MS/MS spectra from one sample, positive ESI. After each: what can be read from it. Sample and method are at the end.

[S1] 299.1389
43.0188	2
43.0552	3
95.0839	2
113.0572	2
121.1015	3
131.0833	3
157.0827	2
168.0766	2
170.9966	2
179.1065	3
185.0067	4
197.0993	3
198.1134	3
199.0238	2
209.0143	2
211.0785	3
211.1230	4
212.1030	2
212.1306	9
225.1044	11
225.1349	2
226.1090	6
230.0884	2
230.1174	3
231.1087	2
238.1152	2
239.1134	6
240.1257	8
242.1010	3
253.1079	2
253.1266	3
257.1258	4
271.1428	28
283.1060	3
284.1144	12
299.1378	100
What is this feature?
Best ion formula, uncertain: C17H19N2O3+. Confidence 0.89. tR 28.6 min.
Assigned peaks: 299.1378 C17H19N2O3+ precursor | 284.1144 C16H16N2O3+• | 283.1060 C16H15N2O3+ | 271.1428 C16H19N2O2+ | 240.1257 C15H16N2O+• | 230.1174 C14H16NO2+ | 212.1306 C14H16N2+• | 211.1230 C14H15N2+ | 179.1065 C11H15O2+ | 121.1015 C9H13+

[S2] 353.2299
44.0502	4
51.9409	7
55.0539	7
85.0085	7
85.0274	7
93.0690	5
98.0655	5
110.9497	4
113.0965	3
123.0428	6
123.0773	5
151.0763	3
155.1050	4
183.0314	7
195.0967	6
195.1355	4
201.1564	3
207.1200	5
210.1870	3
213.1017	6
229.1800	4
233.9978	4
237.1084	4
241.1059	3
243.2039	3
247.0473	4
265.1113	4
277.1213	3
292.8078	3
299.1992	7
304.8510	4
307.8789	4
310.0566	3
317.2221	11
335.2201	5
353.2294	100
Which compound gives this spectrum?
By mass alone: 113.0965 C7H13O+, 93.0690 C7H9+, 85.0274 C4H5O2+, 55.0539 C4H7+. Formula: undetermined. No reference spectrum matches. tR 28.9 min.

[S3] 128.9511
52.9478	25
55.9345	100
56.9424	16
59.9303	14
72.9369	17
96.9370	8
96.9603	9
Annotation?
Reads as inorganic or metal-containing ion. Confidence 0.80. tR 28.9 min.

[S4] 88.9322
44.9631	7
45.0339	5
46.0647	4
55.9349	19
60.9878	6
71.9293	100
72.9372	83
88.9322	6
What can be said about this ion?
Reads as inorganic or metal-containing ion. Confidence 0.80. tR 29.1 min.

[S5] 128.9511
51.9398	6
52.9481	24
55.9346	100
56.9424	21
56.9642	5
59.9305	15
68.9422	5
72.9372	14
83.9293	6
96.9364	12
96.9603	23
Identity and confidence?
Reads as inorganic or metal-containing ion. Confidence 0.80. tR 29.4 min.

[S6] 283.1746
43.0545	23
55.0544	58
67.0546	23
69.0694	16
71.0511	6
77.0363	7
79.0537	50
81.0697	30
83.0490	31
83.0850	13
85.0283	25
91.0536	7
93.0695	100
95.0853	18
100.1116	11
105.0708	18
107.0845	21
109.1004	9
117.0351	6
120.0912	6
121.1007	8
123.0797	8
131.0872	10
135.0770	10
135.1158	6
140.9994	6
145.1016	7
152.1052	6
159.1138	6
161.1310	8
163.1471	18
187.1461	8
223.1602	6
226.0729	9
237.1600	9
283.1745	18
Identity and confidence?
Likely Hexaethylene glycol, OCCOCCOCCOCCOCCOCCO (C12H26O7, [M+H]+). Likely class: Organooxygen compounds. This scan alone may not settle the call. Confidence 0.84. tR 29.4 min.
Possible structures for C12H26O7 [M+H]+ (probability): Hexaethylene glycol, OCCOCCOCCOCCOCCOCCO, p=0.84 | other, p=0.16
Assigned peaks: 283.1745 C12H27O7+ precursor | 145.1016 C11H13+ | 135.1158 C10H15+ | 123.0797 C8H11O+ | 121.1007 C9H13+ | 109.1004 C8H13+ | 107.0845 C8H11+ | 95.0853 C7H11+ | 93.0695 C7H9+ | 91.0536 C7H7+ | 85.0283 C4H5O2+ | 83.0850 C6H11+ | 83.0490 C5H7O+ | 81.0697 C6H9+ | 79.0537 C6H7+ | 69.0694 C5H9+ | 67.0546 C5H7+ | 55.0544 C4H7+ | 43.0545 C3H7+

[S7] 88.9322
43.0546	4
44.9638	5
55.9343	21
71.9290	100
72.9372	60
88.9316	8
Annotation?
Reads as inorganic or metal-containing ion. Confidence 0.80. tR 29.6 min.

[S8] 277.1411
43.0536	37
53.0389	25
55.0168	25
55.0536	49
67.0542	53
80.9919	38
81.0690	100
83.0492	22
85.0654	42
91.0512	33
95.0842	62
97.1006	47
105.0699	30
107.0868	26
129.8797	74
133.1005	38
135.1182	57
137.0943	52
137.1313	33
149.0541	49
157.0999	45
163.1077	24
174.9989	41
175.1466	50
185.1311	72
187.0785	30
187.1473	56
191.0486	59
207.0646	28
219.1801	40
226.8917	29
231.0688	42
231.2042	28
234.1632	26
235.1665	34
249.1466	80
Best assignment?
Best ion formula, uncertain: C14H22NaO4+. Confidence 0.66. tR 29.9 min.
Possible structures for C14H22O4 [M+Na]+ (probability): C=C1C(=O)OC(CCCCCCCC)C1C(=O)O, p=0.07 | [(2Z)-6-acetyloxy-2,6-dimethylocta-2,7-dienyl] acetate, C=CC(C)(CCC=C(C)COC(C)=O)OC(C)=O, p=0.04 | other, p=0.89
Assigned peaks: 249.1466 C13H22NaO3+ | 185.1311 C14H17+ | 157.0999 C12H13+ | 137.1313 C10H17+ | 137.0943 C7H14NaO+ | 133.1005 C10H13+ | 105.0699 C8H9+ | 97.1006 C7H13+ | 85.0654 C5H9O+ | 83.0492 C5H7O+ | 81.0690 C6H9+ | 67.0542 C5H7+ | 55.0536 C4H7+ | 55.0168 C3H3O+ | 53.0389 C4H5+ | 43.0536 C3H7+

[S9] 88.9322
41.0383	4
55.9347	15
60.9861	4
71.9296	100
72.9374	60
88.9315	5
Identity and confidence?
Reads as inorganic or metal-containing ion. Confidence 0.80. tR 30.4 min.

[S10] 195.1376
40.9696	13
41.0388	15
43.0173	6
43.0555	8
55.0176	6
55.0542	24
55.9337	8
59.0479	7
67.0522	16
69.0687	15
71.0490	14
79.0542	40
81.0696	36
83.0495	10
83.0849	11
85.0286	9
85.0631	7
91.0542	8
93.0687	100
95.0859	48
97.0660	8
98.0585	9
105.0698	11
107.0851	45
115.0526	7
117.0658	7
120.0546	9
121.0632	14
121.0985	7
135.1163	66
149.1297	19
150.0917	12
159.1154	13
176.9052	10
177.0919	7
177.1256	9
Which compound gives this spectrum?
C12H19O2+; most likely C12H18O2 as [M+H]+. No structure assigned. Likely class: Lactones. Confidence 0.79. tR 30.6 min.
Assigned peaks: 135.1163 C10H15+ | 107.0851 C8H11+ | 105.0698 C8H9+ | 95.0859 C7H11+ | 93.0687 C7H9+ | 91.0542 C7H7+ | 85.0286 C4H5O2+ | 83.0849 C6H11+ | 83.0495 C5H7O+ | 81.0696 C6H9+ | 79.0542 C6H7+ | 71.0490 C4H7O+ | 69.0687 C5H9+ | 55.0542 C4H7+ | 55.0176 C3H3O+ | 43.0173 C2H3O+ | 41.0388 C3H5+

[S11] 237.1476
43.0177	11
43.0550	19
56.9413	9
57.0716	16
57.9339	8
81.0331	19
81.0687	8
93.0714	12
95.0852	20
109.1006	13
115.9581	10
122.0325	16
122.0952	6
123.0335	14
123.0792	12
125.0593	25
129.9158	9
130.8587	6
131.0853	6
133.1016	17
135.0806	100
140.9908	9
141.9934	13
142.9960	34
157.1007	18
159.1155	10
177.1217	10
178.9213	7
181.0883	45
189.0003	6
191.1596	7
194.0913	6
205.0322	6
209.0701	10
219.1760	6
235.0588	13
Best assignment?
Best ion formula, uncertain: C14H21O3+. This spectrum alone may not be enough to confirm it. Confidence 0.64. tR 31.1 min.
Assigned peaks: 159.1155 C12H15+ | 157.1007 C12H13+ | 135.0806 C9H11O+ | 133.1016 C10H13+ | 131.0853 C10H11+ | 125.0593 C7H9O2+ | 123.0792 C8H11O+ | 109.1006 C8H13+ | 95.0852 C7H11+ | 81.0687 C6H9+ | 81.0331 C5H5O+ | 43.0550 C3H7+ | 43.0177 C2H3O+

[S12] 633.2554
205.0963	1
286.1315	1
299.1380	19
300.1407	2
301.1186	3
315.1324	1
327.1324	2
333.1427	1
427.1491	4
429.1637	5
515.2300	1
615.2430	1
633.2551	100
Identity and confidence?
Best ion formula, uncertain: C33H37N4O9+. Confidence 0.66. tR 31.2 min.
Assigned peaks: 633.2551 C33H37N4O9+ precursor | 615.2430 C33H35N4O8+ | 429.1637 C22H25N2O7+ | 427.1491 C22H23N2O7+ | 333.1427 C17H21N2O5+ | 327.1324 C18H19N2O4+ | 315.1324 C17H19N2O4+ | 301.1186 C16H17N2O4+ | 299.1380 C17H19N2O3+ | 205.0963 C11H13N2O2+

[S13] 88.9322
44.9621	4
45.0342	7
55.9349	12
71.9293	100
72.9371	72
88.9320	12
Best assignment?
Reads as inorganic or metal-containing ion. Confidence 0.80. tR 31.3 min.

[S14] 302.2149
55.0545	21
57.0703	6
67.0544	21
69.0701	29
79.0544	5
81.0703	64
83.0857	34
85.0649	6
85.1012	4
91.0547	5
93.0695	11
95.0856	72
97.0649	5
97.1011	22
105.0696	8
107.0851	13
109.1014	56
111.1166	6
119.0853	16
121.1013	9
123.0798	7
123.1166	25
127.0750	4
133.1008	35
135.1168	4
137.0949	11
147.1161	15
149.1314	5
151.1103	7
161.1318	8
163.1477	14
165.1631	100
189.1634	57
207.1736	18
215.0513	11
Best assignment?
Best ion formula, uncertain: C16H32NO2S+. Confidence 0.81. tR 31.5 min.
Assigned peaks: 207.1736 C14H23O+ | 189.1634 C14H21+ | 165.1631 C12H21+ | 163.1477 C12H19+ | 161.1318 C12H17+ | 149.1314 C11H17+ | 147.1161 C11H15+ | 137.0949 C9H13O+ | 135.1168 C10H15+ | 133.1008 C10H13+ | 127.0750 C7H11O2+ | 123.1166 C9H15+ | 123.0798 C8H11O+ | 121.1013 C9H13+ | 119.0853 C9H11+ | 111.1166 C8H15+ | 109.1014 C8H13+ | 107.0851 C8H11+ | 105.0696 C8H9+ | 97.1011 C7H13+ | 97.0649 C6H9O+ | 95.0856 C7H11+ | 93.0695 C7H9+ | 91.0547 C7H7+ | 85.1012 C6H13+ | 85.0649 C5H9O+ | 83.0857 C6H11+ | 81.0703 C6H9+ | 79.0544 C6H7+ | 69.0701 C5H9+ | 67.0544 C5H7+ | 57.0703 C4H9+ | 55.0545 C4H7+

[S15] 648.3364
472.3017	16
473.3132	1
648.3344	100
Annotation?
C32H51NNaO11+; most likely C32H51NO11 as [M+Na]+. No structure assigned. Likely class: Steroids and steroid derivatives. Confidence 0.97. tR 31.8 min.
Possible structures for C32H51NO11 [M+Na]+ (probability): Glycochenodeoxycholic acid 3-glucuronide, CC(CCC(=O)NCC(=O)O)C1CCC2C3C(O)CC4CC(OC5OC(C(=O)O)C(O)C(O)C5O)CCC4(C)C3CCC12C, p=0.14 | CC(CCC(=O)NCC(=O)O)C1CCC2C3CCC4CC(OC5OC(C(=O)O)C(O)C(O)C5O)CCC4(C)C3CC(O)C12C (in silico), p=0.10 | other, p=0.76
Assigned peaks: 648.3344 C32H51NNaO11+ precursor | 472.3017 C26H43NNaO5+

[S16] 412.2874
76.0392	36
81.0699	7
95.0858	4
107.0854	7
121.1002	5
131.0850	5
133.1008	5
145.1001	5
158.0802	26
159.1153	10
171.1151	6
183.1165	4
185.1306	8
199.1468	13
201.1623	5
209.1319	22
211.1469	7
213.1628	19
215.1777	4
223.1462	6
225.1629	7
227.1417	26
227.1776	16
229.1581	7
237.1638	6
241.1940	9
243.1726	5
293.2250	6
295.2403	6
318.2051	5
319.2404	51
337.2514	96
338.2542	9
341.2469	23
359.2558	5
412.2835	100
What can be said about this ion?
C26H38NO3+; most likely C26H41NO5 as [M+H-2H2O]+. No structure assigned. Likely class: Steroids and steroid derivatives. Confidence 0.89. tR 31.9 min.
Assigned peaks: 412.2835 C26H38NO3+ precursor | 359.2558 C23H35O3+ | 341.2469 C23H33O2+ | 337.2514 C24H33O+ | 319.2404 C24H31+ | 318.2051 C19H28NO3+ | 295.2403 C22H31+ | 293.2250 C22H29+ | 243.1726 C17H23O+ | 241.1940 C18H25+ | 237.1638 C18H21+ | 229.1581 C16H21O+ | 227.1417 C16H19O+ | 225.1629 C17H21+ | 213.1628 C16H21+ | 211.1469 C16H19+ | 209.1319 C16H17+ | 199.1468 C15H19+ | 183.1165 C14H15+ | 158.0802 C7H12NO3+ | 145.1001 C11H13+ | 133.1008 C10H13+ | 131.0850 C10H11+ | 121.1002 C9H13+ | 107.0854 C8H11+ | 95.0858 C7H11+ | 81.0699 C6H9+ | 76.0392 C2H6NO2+

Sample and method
Organism or sample type: Homo sapiens
Acquired on: 6545 Q-TOF LC/MS
Title: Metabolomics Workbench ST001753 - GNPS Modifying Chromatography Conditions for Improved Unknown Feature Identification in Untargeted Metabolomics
